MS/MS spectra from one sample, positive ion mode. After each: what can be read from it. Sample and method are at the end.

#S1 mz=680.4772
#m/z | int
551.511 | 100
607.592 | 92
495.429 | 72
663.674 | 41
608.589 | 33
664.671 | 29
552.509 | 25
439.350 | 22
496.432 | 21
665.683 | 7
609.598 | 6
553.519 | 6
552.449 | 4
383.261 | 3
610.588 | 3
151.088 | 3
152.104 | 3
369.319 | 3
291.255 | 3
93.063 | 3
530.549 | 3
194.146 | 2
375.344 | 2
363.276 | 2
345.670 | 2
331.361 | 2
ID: Tentative composition C42H67NO4P+. This scan alone may not settle the call. Retention 721 s.

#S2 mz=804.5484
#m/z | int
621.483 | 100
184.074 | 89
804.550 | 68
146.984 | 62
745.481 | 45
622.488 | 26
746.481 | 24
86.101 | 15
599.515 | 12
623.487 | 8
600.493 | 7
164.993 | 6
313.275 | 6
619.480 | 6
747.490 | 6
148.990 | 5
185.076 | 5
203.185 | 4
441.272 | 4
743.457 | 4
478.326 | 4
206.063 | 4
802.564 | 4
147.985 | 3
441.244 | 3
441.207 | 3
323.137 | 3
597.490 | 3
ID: Likely formula C44H80NO8P ([M+Na]+, ion C44H80NNaO8P+). Likely class: Glycerophospholipids. Estimated probability 0.81. Retention 786 s.
Fragment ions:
- 146.984: C4H4O4P+
- 164.993: C2H7NaO5P+
- 313.275: C19H37O3+
- 745.481: C41H71NaO8P+ (loss of C3H9N)
- 804.550: C44H80NNaO8P+ (precursor)

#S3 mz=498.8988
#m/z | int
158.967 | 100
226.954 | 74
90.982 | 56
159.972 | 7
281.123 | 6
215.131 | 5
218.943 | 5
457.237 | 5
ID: Probably not a sample metabolite as such: salt cluster ion, C7H3O10F6Na6+. Estimated probability 0.96. Retention 795 s.

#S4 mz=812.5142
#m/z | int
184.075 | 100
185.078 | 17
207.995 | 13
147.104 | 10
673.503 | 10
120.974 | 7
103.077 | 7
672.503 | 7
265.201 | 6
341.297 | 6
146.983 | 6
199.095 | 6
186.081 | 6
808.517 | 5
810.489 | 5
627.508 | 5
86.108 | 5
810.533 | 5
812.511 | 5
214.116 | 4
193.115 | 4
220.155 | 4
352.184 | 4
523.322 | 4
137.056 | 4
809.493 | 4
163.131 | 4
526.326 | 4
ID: Likely the lipid PE 42:10 (C47H74NO8P, [M+H]+). This scan alone may not settle the call. Estimated probability 0.71. Retention 589 s.
Fragment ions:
- 184.075: C12H10NO+
- 265.201: C13H29O5+
- 672.503: C44H66NO4+

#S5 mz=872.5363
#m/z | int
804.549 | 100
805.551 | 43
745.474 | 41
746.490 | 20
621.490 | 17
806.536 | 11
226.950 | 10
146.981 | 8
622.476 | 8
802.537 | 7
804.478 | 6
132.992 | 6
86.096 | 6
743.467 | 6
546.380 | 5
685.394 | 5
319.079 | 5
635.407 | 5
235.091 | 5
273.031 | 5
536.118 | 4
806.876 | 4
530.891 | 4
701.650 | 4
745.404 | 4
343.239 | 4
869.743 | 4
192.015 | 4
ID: Tentative composition C47H80NNaO10P+. Another ion of the same compound would help confirm this. Estimated probability 0.65. Retention 787 s.
Fragment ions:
- 86.096: C5H12N+
- 192.015: C5H6NO7+
- 745.404: C39H63NaO10P+
- 804.478: C42H72NNaO10P+ (loss of C5H8)

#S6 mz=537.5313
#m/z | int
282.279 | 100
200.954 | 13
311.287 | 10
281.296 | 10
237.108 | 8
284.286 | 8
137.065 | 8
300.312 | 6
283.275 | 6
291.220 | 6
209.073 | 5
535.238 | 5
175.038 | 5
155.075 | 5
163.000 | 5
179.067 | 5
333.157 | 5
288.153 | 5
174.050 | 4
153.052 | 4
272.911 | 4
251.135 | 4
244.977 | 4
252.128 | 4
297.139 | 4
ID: Likely formula C34H68N2O2 ([M+H]+, ion C34H69N2O2+). Estimated probability 0.70. Retention 597 s.
Chance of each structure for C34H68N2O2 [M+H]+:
- N-[2-(hexadecanoylamino)ethyl]hexadecanamide, CCCCCCCCCCCCCCCC(=O)NCCNC(=O)CCCCCCCCCCCCCCC, p=0.40
- 2-hexyl-N-[2-(2-hexyldecanoylamino)ethyl]decanamide, CCCCCCCCC(CCCCCC)C(=O)NCCNC(=O)C(CCCCCC)CCCCCCCC, p=0.05
- none of these, p=0.55
Fragment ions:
- 281.296: C18H37N2+
- 282.279: C18H36NO+
- 283.275: C17H35N2O+

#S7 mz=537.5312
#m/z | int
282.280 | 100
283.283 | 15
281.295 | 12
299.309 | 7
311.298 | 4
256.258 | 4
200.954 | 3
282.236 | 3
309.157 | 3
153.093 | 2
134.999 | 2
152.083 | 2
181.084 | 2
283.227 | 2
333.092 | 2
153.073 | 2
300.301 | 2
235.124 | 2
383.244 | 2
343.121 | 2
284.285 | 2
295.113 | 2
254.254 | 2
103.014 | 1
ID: Tentatively N-[2-(hexadecanoylamino)ethyl]hexadecanamide, CCCCCCCCCCCCCCCC(=O)NCCNC(=O)CCCCCCCCCCCCCCC or a related isomer (C34H68N2O2, [M+H]+). This scan alone may not settle the call. Estimated probability 0.70. Retention 605 s.
Chance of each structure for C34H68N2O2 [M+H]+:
- N-[2-(hexadecanoylamino)ethyl]hexadecanamide, CCCCCCCCCCCCCCCC(=O)NCCNC(=O)CCCCCCCCCCCCCCC, p=0.70
- none of these, p=0.30
Fragment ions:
- 281.295: C18H37N2+
- 282.280: C18H36NO+

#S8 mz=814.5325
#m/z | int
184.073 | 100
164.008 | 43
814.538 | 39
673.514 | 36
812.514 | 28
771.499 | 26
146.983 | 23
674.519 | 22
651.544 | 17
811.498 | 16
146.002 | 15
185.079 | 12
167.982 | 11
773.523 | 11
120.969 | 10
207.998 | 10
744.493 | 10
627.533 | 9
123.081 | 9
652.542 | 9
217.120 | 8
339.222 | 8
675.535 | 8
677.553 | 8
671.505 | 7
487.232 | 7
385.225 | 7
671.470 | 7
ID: Tentative composition C47H77NO8P+. This scan alone may not settle the call. Estimated probability 0.75. Retention 789 s.
Fragment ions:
- 120.969: C2H2O4P+
- 123.081: C8H11O+
- 184.073: C9H12O4+•
- 627.533: C41H71O4+
- 671.470: C44H63O5+
- 675.535: C45H71O4+
- 677.553: C45H73O4+
- 771.499: C45H72O8P+ (loss of C2H5N)
- 814.538: C47H77NO8P+ (precursor)

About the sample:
Organism: Mus musculus
Instrument: maXis 4G
Preparation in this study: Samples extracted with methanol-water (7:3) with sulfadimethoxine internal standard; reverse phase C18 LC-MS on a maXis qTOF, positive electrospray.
Extract: methanol-water (7:3)
Material: liver
Treatment: taurocholic acid gavage
Title: Bile acids gavage experiment
